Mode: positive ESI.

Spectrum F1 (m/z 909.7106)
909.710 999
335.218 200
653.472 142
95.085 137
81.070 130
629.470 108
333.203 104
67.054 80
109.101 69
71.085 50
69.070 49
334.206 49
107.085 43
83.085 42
Ion formula probably C55H98NaO8+. Retention 717 s.
Peak formulas, by exact mass: 67.054 = C5H7+; 69.070 = C5H9+; 71.085 = C5H11+; 81.070 = C6H9+; 83.085 = C6H11+; 95.085 = C7H11+; 107.085 = C8H11+; 109.101 = C8H13+; 333.203 = C18H30NaO4+; 335.218 = C18H32NaO4+; 653.472 = C39H66NaO6+; 909.710 = precursor

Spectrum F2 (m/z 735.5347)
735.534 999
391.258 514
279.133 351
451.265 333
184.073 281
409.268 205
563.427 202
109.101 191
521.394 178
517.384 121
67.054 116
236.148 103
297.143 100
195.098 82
Fragments with one fitting formula: 109.101 C8H13+, 67.054 C5H7+. No formula scored well. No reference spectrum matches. Retention 642 s.

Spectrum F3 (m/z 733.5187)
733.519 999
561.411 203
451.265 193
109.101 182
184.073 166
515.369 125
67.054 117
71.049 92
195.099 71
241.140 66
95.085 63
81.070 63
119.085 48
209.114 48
Fragments with one fitting formula: 119.085 C9H11+, 109.101 C8H13+, 95.085 C7H11+, 81.070 C6H9+, 71.049 C4H7O+, 67.054 C5H7+. No formula scored well. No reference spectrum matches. Retention 617 s.

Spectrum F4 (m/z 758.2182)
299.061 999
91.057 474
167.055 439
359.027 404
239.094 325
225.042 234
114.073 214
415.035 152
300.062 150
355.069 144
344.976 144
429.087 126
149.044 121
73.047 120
Likely siloxane background ion. Confidence 0.95. Retention 670 s.

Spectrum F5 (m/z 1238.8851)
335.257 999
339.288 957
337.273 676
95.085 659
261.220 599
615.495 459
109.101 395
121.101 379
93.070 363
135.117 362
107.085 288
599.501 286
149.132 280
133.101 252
Fragments with one fitting formula: 149.132 C11H17+, 135.117 C10H15+, 133.101 C10H13+, 109.101 C8H13+, 107.085 C8H11+, 95.085 C7H11+, 93.070 C7H9+. No formula scored well. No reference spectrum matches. Retention 696 s.

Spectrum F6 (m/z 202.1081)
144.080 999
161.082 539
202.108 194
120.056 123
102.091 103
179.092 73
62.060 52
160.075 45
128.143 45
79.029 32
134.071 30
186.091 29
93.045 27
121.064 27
The ion is C10H12N5+. Retention 650 s.

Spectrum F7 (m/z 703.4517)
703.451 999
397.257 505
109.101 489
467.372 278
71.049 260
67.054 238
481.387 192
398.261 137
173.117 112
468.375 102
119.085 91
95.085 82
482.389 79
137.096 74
Fragments with one fitting formula: 173.117 C9H17O3+, 137.096 C9H13O+, 119.085 C9H11+, 109.101 C8H13+, 95.085 C7H11+, 71.049 C4H7O+, 67.054 C5H7+. Tentative formulas, best first: C39H63N2O9+ (score 0.25, explains 95%). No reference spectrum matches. Retention 618 s.

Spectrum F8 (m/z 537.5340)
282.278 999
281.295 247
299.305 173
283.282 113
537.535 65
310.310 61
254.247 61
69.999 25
[M+H]+ of C34H68N2O2; a weak lead is N-[2-(hexadecanoylamino)ethyl]hexadecanamide, CCCCCCCCCCCCCCCC(=O)NCCNC(=O)CCCCCCCCCCCCCCC or something close to it. Confidence 0.68. Retention 699 s.
Candidates for C34H68N2O2 [M+H]+, with the chance of each: N-[2-(hexadecanoylamino)ethyl]hexadecanamide, CCCCCCCCCCCCCCCC(=O)NCCNC(=O)CCCCCCCCCCCCCCC, p=68%; none of these, p=32%
Peak formulas, by exact mass: 254.247 = C16H32NO+; 281.295 = C18H37N2+; 282.278 = C18H36NO+; 299.305 = C18H39N2O+; 310.310 = C20H40NO+; 537.535 = precursor

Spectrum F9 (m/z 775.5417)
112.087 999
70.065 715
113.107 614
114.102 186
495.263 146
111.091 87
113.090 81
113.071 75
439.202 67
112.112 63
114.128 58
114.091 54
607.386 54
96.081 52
Fragments with one fitting formula: 114.128 C7H16N+, 114.102 C5H12N3+, 114.091 C6H12NO+, 113.107 C6H13N2+, 113.071 C5H9N2O+, 112.112 C7H14N+, 112.087 C5H10N3+, 111.091 C6H11N2+, 96.081 C6H10N+, 70.065 C4H8N+. No formula scored well. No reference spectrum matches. Retention 682 s.

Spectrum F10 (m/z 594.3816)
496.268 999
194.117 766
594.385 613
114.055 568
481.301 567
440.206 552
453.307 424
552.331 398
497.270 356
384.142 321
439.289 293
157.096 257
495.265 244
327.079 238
Fragments with one fitting formula: 157.096 C7H13N2O2+, 114.055 C5H8NO2+. No formula scored well. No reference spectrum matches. Retention 680 s.

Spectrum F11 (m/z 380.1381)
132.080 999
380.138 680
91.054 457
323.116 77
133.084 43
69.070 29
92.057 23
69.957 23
Likely Benzomalvin B, CN1C(=O)c2ccccc2-n2c(nc3ccccc3c2=O)C1=Cc1ccccc1 (C24H17N3O2, [M+H]+). Confidence 0.73. Retention 640 s.
Candidates for C24H17N3O2 [M+H]+, with the chance of each: Benzomalvin B, CN1C(=O)c2ccccc2-n2c(nc3ccccc3c2=O)C1=Cc1ccccc1, p=73%; none of these, p=27%
Peak formulas, by exact mass: 91.054 = C7H7+ benzyl/tropylium; 132.080 = C9H10N+; 323.116 = C22H15N2O+ loss of C2H3NO; 380.138 = precursor

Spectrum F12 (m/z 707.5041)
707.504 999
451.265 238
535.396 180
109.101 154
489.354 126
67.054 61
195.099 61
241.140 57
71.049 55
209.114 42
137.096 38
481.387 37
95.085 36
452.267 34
Ion C39H72NaO9+, likely [M+Na]+ of C39H72O9; structure open. Confidence 0.77. Retention 614 s.
Peak formulas, by exact mass: 67.054 = C5H7+; 71.049 = C4H7O+; 95.085 = C7H11+; 109.101 = C8H13+; 137.096 = C9H13O+; 195.099 = C9H16NaO3+; 209.114 = C10H18NaO3+; 241.140 = C11H22NaO4+; 451.265 = C23H40NaO7+; 481.387 = C29H53O5+; 489.354 = C28H50NaO5+; 535.396 = C30H56NaO6+; 707.504 = precursor

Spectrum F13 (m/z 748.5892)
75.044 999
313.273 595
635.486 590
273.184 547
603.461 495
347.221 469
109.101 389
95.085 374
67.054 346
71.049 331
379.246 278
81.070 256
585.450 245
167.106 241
Fragments with one fitting formula: 109.101 C8H13+, 95.085 C7H11+, 81.070 C6H9+, 75.044 C3H7O2+, 71.049 C4H7O+, 67.054 C5H7+. No formula scored well. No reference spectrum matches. Retention 643 s.

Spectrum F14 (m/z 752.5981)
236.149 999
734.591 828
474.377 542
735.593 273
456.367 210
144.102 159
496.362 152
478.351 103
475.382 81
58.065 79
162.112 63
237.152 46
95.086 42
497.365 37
Ion formula probably C44H82NO8+. Confidence 0.73. Retention 663 s.
Peak formulas, by exact mass: 58.065 = C3H8N+; 95.086 = C7H11+; 144.102 = C7H14NO2+; 162.112 = C7H16NO3+; 236.149 = C10H22NO5+; 456.367 = C26H50NO5+; 474.377 = C26H52NO6+; 478.351 = C28H48NO5+; 496.362 = C28H50NO6+; 734.591 = C44H80NO7+ loss of H2O

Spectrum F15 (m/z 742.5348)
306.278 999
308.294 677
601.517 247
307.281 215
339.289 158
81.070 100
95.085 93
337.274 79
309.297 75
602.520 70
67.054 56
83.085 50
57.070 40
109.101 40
[M+H]+ of C41H76NO8P; a weak lead is LNAPE 18:1/N-18:2, CCCCCC=CCC=CCCCCCCCC(=O)NCCOP(=O)(O)OCC(O)COC(=O)CCCCCCCC=CCCCCCCCC or something close to it. Confidence 0.56. Retention 699 s.
Candidates for C41H76NO8P [M+H]+, with the chance of each: LNAPE 18:1/N-18:2, CCCCCC=CCC=CCCCCCCCC(=O)NCCOP(=O)(O)OCC(O)COC(=O)CCCCCCCC=CCCCCCCCC, p=56%; none of these, p=44%
Peak formulas, by exact mass: 57.070 = C4H9+; 67.054 = C5H7+; 81.070 = C6H9+; 83.085 = C6H11+; 95.085 = C7H11+; 306.278 = C20H36NO+; 308.294 = C20H38NO+; 337.274 = C21H37O3+; 339.289 = C21H39O3+; 601.517 = C39H69O4+

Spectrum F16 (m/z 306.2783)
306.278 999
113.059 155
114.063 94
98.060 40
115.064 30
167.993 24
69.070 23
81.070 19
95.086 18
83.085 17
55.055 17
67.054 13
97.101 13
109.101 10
The ion is C20H36NO+. This ion alone may not settle the call. Retention 660 s.

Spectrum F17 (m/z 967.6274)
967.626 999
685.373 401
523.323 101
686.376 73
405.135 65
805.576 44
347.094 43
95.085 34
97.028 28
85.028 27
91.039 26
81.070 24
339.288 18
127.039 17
Neutral losses: C6H10O5 to 805.576. Fragments with one fitting formula: 97.028 C5H5O2+, 95.085 C7H11+, 91.039 C3H7O3+, 85.028 C4H5O2+, 81.070 C6H9+. No formula scored well. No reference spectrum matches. Retention 633 s.

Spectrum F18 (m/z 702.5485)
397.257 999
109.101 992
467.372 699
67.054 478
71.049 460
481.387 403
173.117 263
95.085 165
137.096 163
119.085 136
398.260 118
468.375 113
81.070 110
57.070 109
Ion C39H76NO9+, likely [M+NH4]+ of C39H72O9; structure open. Confidence 0.93. Retention 614 s.
Peak formulas, by exact mass: 57.070 = C4H9+; 67.054 = C5H7+; 71.049 = C4H7O+; 81.070 = C6H9+; 95.085 = C7H11+; 109.101 = C8H13+; 119.085 = C9H11+; 137.096 = C9H13O+; 173.117 = C9H17O3+; 467.372 = C28H51O5+; 481.387 = C29H53O5+

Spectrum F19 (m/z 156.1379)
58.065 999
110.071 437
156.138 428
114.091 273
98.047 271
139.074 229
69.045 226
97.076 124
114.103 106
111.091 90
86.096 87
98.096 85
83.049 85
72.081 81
Tentatively Triacetonamine, CC1(C)CC(=O)CC(C)(C)N1 (C9H17NO, [M+H]+). Confidence 0.58. Retention 630 s.
Candidates for C9H17NO [M+H]+, with the chance of each: Triacetonamine, CC1(C)CC(=O)CC(C)(C)N1, p=58%; none of these, p=42%
Peak formulas, by exact mass: 58.065 = C3H8N+ loss of C6H10O; 72.081 = C4H10N+ loss of C5H8O; 83.049 = C5H7O+ loss of C4H11N; 86.096 = C5H12N+ loss of C4H6O; 98.096 = C6H12N+ loss of C3H6O; 114.091 = C6H12NO+ loss of C3H6; 156.138 = precursor

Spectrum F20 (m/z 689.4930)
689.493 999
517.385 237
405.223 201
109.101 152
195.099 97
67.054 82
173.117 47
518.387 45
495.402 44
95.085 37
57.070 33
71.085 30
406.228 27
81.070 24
Ion formula probably C39H70NaO8+. Retention 615 s.
Peak formulas, by exact mass: 57.070 = C4H9+; 67.054 = C5H7+; 71.085 = C5H11+; 81.070 = C6H9+; 95.085 = C7H11+; 109.101 = C8H13+; 173.117 = C9H17O3+; 195.099 = C9H16NaO3+; 405.223 = C21H34NaO6+; 517.385 = C30H54NaO5+; 689.493 = precursor

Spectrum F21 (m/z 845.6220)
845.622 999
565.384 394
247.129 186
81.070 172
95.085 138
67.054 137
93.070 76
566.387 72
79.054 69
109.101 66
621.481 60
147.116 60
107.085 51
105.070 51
Ion C52H86NaO7+, likely [M+Na]+ of C52H86O7; structure open. Confidence 0.75. Retention 649 s.
Peak formulas, by exact mass: 67.054 = C5H7+; 79.054 = C6H7+; 81.070 = C6H9+; 93.070 = C7H9+; 95.085 = C7H11+; 105.070 = C8H9+; 107.085 = C8H11+; 109.101 = C8H13+; 147.116 = C11H15+; 247.129 = C13H20NaO3+; 565.384 = C34H54NaO5+; 845.622 = precursor

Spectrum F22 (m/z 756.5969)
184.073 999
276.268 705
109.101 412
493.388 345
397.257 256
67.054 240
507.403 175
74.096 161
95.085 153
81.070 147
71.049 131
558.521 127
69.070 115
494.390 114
Fragments with one fitting formula: 109.101 C8H13+, 95.085 C7H11+, 81.070 C6H9+, 74.096 C4H12N+, 71.049 C4H7O+, 69.070 C5H9+, 67.054 C5H7+. No formula scored well. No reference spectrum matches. Retention 615 s.

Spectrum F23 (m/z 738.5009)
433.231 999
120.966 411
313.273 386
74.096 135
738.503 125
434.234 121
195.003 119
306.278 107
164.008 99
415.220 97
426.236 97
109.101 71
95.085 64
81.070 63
Ion C39H74NNaO8P+, likely [M+Na]+ of C39H74NO8P; structure open. Confidence 0.80. Retention 718 s.
Candidates for C39H74NO8P [M+Na]+, with the chance of each: LNAPE 16:0/N-18:2, CCCCCC=CCC=CCCCCCCCC(=O)NCCOP(=O)(O)OCC(O)COC(=O)CCCCCCCCCCCCCCC, p=29%; none of these, p=71%
Peak formulas, by exact mass: 74.096 = C4H12N+; 81.070 = C6H9+; 95.085 = C7H11+; 109.101 = C8H13+; 164.008 = C2H8NNaO4P+; 195.003 = C3H9NaO6P+; 306.278 = C20H36NO+; 313.273 = C19H37O3+; 415.220 = C19H37NaO6P+; 426.236 = C20H38NNaO5P+; 433.231 = C19H39NaO7P+; 738.503 = precursor

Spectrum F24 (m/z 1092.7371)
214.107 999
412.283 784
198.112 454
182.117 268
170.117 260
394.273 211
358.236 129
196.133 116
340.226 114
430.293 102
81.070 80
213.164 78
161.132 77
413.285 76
Fragments with one fitting formula: 170.117 C9H16NO2+, 161.132 C12H17+, 81.070 C6H9+. No formula scored well. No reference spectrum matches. Retention 683 s.

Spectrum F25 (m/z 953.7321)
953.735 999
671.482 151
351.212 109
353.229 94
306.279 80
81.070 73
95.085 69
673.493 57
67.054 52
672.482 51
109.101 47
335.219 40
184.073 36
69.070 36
Ion formula probably C57H100NaO9+. Retention 715 s.

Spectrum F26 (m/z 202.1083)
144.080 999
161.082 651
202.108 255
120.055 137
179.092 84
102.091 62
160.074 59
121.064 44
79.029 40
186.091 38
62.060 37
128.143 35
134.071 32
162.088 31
The ion is C10H12N5+. Retention 707 s.

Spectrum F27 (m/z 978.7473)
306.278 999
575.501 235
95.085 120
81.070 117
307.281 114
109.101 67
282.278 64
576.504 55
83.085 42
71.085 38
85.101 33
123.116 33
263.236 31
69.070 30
Ion formula probably C57H105NO9P+. This ion alone may not settle the call. Confidence 0.63. Retention 719 s.
Peak formulas, by exact mass: 81.070 = C6H9+; 83.085 = C6H11+; 95.085 = C7H11+; 109.101 = C8H13+; 282.278 = C18H36NO+; 306.278 = C20H36NO+; 575.501 = C37H67O4+

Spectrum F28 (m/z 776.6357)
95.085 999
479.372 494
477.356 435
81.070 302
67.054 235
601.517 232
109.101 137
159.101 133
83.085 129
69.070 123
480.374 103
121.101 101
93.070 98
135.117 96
Ion formula probably C47H86NO7+. Retention 635 s.
Peak formulas, by exact mass: 67.054 = C5H7+; 69.070 = C5H9+; 81.070 = C6H9+; 83.085 = C6H11+; 93.070 = C7H9+; 95.085 = C7H11+; 109.101 = C8H13+; 135.117 = C10H15+; 159.101 = C8H15O3+; 477.356 = C29H49O5+; 479.372 = C29H51O5+; 601.517 = C39H69O4+

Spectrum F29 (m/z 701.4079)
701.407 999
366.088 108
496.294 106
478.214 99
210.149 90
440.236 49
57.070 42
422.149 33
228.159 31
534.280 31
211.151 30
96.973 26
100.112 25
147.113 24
Ion formula probably C42H63KO4P+. This ion alone may not settle the call. Retention 679 s.

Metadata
Organism: Alternaria
Mass spectrometer: Q Exactive
Run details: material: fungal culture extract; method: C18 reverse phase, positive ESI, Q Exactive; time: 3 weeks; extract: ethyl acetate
Study: Chemical and Genetic Fungal Diversity
Tags: LCMS, ALTERNARIA
